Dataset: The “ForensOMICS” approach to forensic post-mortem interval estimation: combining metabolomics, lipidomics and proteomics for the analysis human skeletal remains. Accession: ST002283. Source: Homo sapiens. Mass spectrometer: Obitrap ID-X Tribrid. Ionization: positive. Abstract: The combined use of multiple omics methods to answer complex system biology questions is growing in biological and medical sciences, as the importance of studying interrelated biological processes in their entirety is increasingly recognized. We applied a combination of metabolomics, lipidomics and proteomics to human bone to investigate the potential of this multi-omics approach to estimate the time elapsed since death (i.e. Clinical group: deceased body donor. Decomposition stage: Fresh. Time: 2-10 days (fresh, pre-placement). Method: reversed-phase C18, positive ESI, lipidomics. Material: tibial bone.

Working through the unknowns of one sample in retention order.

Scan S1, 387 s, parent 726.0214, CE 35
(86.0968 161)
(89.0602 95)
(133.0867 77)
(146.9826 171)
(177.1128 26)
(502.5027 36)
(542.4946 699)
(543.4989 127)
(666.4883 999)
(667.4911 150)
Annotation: Small ions: 89.0602 C4H9O2+, 86.0968 C5H12N+. Possible markers: 86.0968 (leucine or isoleucine immonium). No formula scored well. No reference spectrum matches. The spectrum may be mixed.

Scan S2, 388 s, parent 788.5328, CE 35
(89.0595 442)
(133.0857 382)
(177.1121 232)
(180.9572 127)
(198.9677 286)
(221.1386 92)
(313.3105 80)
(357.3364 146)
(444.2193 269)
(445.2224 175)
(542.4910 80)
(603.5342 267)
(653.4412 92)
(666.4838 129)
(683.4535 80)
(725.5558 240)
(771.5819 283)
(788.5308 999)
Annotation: Small ions: 89.0595 C4H9O2+. Possible markers: 89.0595 (polyethylene glycol unit). No formula scored well. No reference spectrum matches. The spectrum may be mixed.

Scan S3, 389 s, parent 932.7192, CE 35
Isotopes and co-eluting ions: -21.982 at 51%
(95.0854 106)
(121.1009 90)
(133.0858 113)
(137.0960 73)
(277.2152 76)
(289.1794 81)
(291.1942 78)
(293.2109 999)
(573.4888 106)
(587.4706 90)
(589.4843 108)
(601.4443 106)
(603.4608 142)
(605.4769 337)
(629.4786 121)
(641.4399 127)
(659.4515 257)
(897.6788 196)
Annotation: Precursor loses H2O + NH3 to 897.6788. Small ions: 137.0960 C9H13O+, 121.1009 C9H13+, 95.0854 C7H11+. No formula scored well. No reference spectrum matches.

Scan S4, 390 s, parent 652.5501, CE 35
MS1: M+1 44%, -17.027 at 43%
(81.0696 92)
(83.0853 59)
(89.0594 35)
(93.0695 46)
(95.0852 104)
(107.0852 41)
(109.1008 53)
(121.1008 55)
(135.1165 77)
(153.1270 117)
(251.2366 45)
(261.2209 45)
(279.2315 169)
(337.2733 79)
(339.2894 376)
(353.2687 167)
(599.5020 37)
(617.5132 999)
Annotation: Tentative composition C39H74NO6+.
Peaks: 617.5132: C39H69O5+ (H2O + NH3 lost); 353.2687: C21H37O4+; 339.2894: C21H39O3+; 337.2733: C21H37O3+; 279.2315: C18H31O2+; 261.2209: C18H29O+; 251.2366: C17H31O+; 153.1270: C10H17O+; 135.1165: C10H15+; 121.1008: C9H13+; 109.1008: C8H13+; 107.0852: C8H11+; 95.0852: C7H11+; 93.0695: C7H9+; 83.0853: C6H11+; 81.0696: C6H9+

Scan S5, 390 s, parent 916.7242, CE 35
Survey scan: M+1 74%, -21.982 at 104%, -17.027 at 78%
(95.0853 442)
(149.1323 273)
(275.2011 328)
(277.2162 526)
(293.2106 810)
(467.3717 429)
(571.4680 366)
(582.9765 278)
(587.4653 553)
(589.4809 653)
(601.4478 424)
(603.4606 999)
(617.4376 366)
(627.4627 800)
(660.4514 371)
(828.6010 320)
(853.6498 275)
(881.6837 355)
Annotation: Tentative composition C55H98NO9+. A better scan would help confirm this.
Peaks: 881.6837: C55H93O8+ (H2O + NH3 lost); 853.6498: C53H89O8+ (C2H9NO lost); 627.4627: C39H63O6+; 617.4376: C37H61O7+; 603.4606: C37H63O6+; 589.4809: C37H65O5+; 587.4653: C37H63O5+; 467.3717: C28H51O5+; 293.2106: C18H29O3+; 277.2162: C18H29O2+; 275.2011: C18H27O2+; 149.1323: C11H17+; 95.0853: C7H11+

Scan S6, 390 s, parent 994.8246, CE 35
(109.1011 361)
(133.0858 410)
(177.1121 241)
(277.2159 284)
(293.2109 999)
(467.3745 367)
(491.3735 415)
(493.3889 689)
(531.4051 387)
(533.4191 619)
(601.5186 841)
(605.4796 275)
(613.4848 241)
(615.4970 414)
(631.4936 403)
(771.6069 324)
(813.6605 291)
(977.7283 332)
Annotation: Small ions: 109.1011 C8H13+. No formula scored well. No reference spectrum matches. The spectrum may be mixed.

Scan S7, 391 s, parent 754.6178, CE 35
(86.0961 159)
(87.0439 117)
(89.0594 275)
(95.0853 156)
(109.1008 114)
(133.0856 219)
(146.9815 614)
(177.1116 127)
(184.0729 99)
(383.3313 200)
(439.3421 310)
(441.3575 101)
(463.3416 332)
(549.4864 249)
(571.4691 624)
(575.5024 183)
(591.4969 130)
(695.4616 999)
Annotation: Tentative composition C44H84NO8+. A better scan would help confirm this. The spectrum may be mixed.

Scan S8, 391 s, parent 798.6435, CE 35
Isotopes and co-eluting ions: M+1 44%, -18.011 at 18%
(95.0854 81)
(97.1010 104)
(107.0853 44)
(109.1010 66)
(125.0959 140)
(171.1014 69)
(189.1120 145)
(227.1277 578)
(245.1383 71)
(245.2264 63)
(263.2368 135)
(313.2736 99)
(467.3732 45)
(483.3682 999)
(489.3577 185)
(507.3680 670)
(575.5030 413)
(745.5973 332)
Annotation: Tentative composition C46H88NO9+.
Peaks: 745.5973: C46H81O7+ (2 H2O + NH3 lost); 575.5030: C37H67O4+; 483.3682: C28H51O6+; 467.3732: C28H51O5+; 313.2736: C19H37O3+; 263.2368: C18H31O+; 245.2264: C18H29+; 245.1383: C12H21O5+; 227.1277: C12H19O4+; 189.1120: C9H17O4+; 171.1014: C9H15O3+; 125.0959: C8H13O+; 109.1010: C8H13+; 107.0853: C8H11+; 97.1010: C7H13+; 95.0854: C7H11+

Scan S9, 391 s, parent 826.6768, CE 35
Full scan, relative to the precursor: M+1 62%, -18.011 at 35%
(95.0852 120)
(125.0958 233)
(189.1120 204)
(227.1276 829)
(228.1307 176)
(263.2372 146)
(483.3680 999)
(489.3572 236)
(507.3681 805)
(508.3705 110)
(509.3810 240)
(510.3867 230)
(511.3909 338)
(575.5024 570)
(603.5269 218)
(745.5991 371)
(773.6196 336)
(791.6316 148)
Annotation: Small ions: 125.0958 C8H13O+, 95.0852 C7H11+. No formula scored well. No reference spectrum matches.

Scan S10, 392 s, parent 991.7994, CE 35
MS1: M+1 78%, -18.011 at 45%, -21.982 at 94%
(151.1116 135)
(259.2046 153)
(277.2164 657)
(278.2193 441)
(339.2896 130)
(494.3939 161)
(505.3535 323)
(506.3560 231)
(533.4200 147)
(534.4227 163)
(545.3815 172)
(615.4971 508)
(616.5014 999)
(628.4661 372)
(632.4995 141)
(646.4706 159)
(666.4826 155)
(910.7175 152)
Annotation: Small ions: 151.1116 C10H15O+. No formula scored well. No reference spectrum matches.

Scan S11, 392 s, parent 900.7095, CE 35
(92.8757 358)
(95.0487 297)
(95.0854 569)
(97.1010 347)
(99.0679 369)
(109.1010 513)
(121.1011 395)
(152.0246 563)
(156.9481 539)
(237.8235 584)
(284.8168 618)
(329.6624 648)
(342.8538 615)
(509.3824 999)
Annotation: Tentative composition C58H94NO6+. A better scan would help confirm this.
Peaks: 509.3824: C30H53O6+; 121.1011: C9H13+; 109.1010: C8H13+; 97.1010: C7H13+; 95.0854: C7H11+; 95.0487: C6H7O+

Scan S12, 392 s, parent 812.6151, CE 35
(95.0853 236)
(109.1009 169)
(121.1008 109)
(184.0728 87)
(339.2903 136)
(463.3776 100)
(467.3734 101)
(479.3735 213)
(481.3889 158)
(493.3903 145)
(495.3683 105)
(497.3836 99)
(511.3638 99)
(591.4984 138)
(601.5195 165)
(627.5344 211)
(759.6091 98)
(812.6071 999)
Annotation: Small ions: 121.1008 C9H13+, 109.1009 C8H13+, 95.0853 C7H11+. No formula scored well. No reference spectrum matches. The spectrum may be mixed.

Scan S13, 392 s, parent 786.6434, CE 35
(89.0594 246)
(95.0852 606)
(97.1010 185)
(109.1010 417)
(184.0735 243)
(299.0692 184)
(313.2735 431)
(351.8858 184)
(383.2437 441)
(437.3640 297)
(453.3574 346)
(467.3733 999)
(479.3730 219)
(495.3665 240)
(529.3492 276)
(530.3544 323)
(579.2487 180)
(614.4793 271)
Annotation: Small ions: 109.1010 C8H13+, 97.1010 C7H13+, 95.0852 C7H11+, 89.0594 C4H9O2+. Possible markers: 89.0594 (polyethylene glycol unit). No formula scored well. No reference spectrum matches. The spectrum may be mixed.

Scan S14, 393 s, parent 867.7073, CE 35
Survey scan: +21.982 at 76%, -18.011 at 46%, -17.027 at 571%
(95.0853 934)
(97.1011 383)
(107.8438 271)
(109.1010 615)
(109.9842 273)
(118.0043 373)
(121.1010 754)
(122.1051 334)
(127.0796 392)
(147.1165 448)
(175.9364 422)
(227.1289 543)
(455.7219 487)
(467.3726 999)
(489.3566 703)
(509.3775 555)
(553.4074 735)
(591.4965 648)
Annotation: Tentative composition C53H96NaO7+. The call may need more than this one scan.
Peaks: 489.3566: C30H49O5+; 467.3726: C28H51O5+; 147.1165: C11H15+; 121.1010: C9H13+; 109.1010: C8H13+; 97.1011: C7H13+; 95.0853: C7H11+

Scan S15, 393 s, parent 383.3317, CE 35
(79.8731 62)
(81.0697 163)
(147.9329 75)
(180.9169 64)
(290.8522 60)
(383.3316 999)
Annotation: Composition C27H43O+; not identified further. A better scan would help confirm this.
